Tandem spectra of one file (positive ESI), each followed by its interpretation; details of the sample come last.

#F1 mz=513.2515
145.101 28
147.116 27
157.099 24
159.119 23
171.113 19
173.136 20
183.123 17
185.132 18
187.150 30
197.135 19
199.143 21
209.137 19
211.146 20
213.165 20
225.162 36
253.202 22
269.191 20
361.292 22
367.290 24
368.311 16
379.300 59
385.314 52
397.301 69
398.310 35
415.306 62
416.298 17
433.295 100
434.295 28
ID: Precursor loses SO3 to 433.295. Ion C24H42NaO8S+, likely [M+Na]+ of C24H42O8S; structure open. A better scan would help confirm this. tR 219 s.

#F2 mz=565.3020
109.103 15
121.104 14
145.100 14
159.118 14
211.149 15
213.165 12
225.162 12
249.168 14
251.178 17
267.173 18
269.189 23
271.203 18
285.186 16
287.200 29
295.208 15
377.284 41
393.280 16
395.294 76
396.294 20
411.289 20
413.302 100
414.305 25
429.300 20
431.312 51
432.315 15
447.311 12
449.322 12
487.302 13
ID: Main product ions: 395.294 C24H43O2S+, 377.284 C24H41OS+. Ion C27H49O10S+, likely [M+H]+ of C27H48O10S; structure open. tR 224 s.

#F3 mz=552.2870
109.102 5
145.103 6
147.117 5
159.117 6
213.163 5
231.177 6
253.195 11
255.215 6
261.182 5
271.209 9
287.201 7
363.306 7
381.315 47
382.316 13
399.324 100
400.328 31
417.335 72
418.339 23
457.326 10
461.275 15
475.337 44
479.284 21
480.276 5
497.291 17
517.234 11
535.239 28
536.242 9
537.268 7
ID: Tentative composition C27H44NaO10+. What was isolated is the M+1 isotope of that ion. tR 248 s.

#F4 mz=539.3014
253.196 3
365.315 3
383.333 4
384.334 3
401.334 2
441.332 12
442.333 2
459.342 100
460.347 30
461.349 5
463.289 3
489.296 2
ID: Peaks explained: 459.342 C27H48NaO4+, 441.332 C27H46NaO3+. Ion C27H48NaO7S+, likely [M+Na]+ of C27H48O7S; structure open. tR 280 s.

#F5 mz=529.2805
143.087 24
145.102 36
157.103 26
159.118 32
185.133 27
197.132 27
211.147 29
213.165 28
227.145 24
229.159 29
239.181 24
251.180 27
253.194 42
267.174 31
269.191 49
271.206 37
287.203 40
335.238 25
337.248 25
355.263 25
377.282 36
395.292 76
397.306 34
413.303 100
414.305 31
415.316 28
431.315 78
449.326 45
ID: Tentative composition C27H43O10+. What was isolated is the M+2 isotope of that ion. tR 225 s.

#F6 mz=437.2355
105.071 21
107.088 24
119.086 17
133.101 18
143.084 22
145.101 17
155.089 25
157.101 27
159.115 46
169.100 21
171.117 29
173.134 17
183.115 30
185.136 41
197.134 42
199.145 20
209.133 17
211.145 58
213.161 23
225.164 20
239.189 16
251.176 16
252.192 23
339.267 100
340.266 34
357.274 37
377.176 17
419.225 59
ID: Precursor loses H2O to 419.225. Fragments with one fitting formula: 171.117 C13H15+, 157.101 C12H13+, 133.101 C10H13+, 119.086 C9H11+, 105.071 C8H9+. Ranked ion formulas (unconfirmed): C22H38NaO5S+ (91% of fragment height). tR 219 s.

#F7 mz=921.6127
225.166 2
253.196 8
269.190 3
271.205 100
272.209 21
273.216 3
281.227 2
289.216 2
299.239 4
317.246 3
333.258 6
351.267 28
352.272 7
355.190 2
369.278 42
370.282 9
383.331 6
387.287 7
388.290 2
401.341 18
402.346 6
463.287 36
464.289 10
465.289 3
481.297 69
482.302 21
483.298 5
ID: The ion is C52H86N2NaO10+. A better scan would help confirm this. tR 314 s.
Possible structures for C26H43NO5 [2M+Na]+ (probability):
Glycoursodeoxycholic acid, CC(CCC(=O)NCC(=O)O)C1CCC2C3C(O)CC4CC(O)CCC4(C)C3CCC12C: 0.30
glycodeoxycholic acid, CC(CCC(=O)NCC(=O)O)C1CCC2C3CCC4CC(O)CCC4(C)C3CC(O)C12C: 0.10
Glycohyodeoxycholic acid, CC(CCC(=O)NCC(=O)O)C1CCC2C3CC(O)C4CC(O)CCC4(C)C3CCC12C: 0.03
none of these: 0.57

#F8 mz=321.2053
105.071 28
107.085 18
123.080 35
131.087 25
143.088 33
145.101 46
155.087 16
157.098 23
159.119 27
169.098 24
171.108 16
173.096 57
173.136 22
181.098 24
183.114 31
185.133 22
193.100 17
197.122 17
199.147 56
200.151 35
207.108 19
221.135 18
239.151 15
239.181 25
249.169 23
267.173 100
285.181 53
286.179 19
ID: Precursor loses 3 H2O to 267.173. Peaks explained: 267.173 C19H23O+, 199.147 C15H19+, 173.096 C12H13O+, 145.101 C11H13+. Ion C19H29O4+, likely [M+H]+ of C19H28O4; structure open. tR 222 s.

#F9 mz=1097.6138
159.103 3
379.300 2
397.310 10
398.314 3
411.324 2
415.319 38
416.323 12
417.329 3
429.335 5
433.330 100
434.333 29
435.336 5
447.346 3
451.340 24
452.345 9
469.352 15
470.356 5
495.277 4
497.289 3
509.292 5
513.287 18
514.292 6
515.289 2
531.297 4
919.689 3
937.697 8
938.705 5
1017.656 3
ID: Tentative composition C54H97O18S2+. tR 229 s.

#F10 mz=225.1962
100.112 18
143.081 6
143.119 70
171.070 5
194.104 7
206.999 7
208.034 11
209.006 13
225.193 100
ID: Peaks explained: 143.119 C7H15N2O+, 100.112 C6H14N+. [M+H]+ of C13H24N2O; best candidate, uncertain: Dicyclohexylurea, O=C(NC1CCCCC1)NC1CCCCC1. tR 285 s.
Possible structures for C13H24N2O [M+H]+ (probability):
Dicyclohexylurea, O=C(NC1CCCCC1)NC1CCCCC1: 0.64
none of these: 0.36

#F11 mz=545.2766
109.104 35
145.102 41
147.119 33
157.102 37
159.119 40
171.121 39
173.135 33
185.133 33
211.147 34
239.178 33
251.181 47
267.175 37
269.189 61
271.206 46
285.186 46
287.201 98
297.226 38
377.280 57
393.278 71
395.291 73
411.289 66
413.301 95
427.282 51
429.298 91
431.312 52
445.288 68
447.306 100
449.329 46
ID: Main product ions: 449.329 C27H45O5+, 447.306 C27H43O5+, 411.289 C24H43O3S+, 393.278 C24H41O2S+, 269.189 C19H25O+, 145.102 C11H13+. Tentative composition C27H45O9S+. tR 224 s.

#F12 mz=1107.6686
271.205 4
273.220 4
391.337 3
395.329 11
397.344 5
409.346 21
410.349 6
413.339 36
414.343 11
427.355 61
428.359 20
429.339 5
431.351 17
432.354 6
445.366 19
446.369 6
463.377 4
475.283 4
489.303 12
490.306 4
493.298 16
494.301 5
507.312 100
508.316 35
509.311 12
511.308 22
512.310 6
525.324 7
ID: A weak lead: PC 18:0;O, C26H52NO9P, [2M+H]+. Another ion of the same compound would help confirm this. tR 264 s.

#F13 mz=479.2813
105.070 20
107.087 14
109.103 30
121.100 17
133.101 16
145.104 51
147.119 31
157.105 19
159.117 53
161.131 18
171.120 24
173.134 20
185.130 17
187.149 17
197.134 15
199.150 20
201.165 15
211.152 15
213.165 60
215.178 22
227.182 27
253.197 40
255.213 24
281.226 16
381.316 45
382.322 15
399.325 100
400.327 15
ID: Precursor loses SO3 to 399.325. Main product ions: 399.325 C27H43O2+, 213.165 C16H21+. Ion C27H43O5S+, likely [M+H-2H2O]+ of C27H46O7S; structure open. tR 240 s.

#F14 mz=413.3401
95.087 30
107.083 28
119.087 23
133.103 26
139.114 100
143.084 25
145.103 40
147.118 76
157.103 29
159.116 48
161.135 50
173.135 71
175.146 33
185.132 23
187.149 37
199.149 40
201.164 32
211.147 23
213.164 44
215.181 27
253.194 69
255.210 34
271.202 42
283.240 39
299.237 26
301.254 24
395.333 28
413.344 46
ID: The ion is C28H45O2+. Another ion of the same compound would help confirm this. tR 258 s.

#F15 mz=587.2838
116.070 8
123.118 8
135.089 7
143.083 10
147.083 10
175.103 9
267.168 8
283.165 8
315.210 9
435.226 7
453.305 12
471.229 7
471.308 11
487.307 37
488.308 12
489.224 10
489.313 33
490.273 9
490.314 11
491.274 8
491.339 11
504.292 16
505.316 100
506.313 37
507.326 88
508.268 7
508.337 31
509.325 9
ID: Ion C27H48NaO10S+, likely [M+Na]+ of C27H48O10S; structure open. Class: Steroids and steroid derivatives. A better scan would help confirm this. tR 223 s.
Possible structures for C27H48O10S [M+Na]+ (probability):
CC(CO)CCCC(C)C1C(O)C(O)C2C1(C)CCC1C3(C)CCC(O)CC3C(OS(=O)(=O)O)C(O)C12O: 0.07
CC(C)C(O)CCC(C)C1CC(O)C2C1(C)CCC1C3(C)CCC(O)C(O)C3C(OS(=O)(=O)O)C(O)C12O: 0.03
none of these: 0.90

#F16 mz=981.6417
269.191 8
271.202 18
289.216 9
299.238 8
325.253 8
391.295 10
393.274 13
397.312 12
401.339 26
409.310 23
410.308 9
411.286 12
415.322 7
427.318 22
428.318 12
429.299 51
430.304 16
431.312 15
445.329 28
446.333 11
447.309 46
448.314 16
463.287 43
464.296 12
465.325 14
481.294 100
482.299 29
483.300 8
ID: Tentative composition C54H90N2NaO12+. A better scan would help confirm this. tR 291 s.

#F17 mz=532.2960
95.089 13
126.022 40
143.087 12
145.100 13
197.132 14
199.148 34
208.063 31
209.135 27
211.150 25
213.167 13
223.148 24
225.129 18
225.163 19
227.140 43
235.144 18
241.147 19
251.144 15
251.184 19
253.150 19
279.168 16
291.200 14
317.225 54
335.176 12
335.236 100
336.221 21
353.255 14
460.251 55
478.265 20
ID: Precursor loses 3 H2O to 478.265. Ion C26H46NO8S+, likely [M+H]+ of C26H45NO8S; structure open. A better scan would help confirm this. tR 213 s.

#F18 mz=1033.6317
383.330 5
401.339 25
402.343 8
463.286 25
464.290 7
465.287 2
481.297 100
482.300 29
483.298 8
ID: Tentative composition C54H97O14S2+. tR 304 s.

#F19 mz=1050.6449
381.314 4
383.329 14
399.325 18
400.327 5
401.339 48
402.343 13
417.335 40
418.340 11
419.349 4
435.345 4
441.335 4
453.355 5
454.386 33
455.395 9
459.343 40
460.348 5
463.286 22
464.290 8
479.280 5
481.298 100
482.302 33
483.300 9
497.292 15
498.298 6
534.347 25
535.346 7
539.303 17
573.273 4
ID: Ion C54H100NO14S2+, likely [2M+NH4]+ of C27H48O7S; structure open. Another ion of the same compound would help confirm this. tR 279 s.

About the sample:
Source given for the study: animalia
Acquired on: maXis
Preparation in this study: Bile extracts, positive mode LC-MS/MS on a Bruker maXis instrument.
Material: bile
Method: positive mode LC-MS/MS, maXis
Project: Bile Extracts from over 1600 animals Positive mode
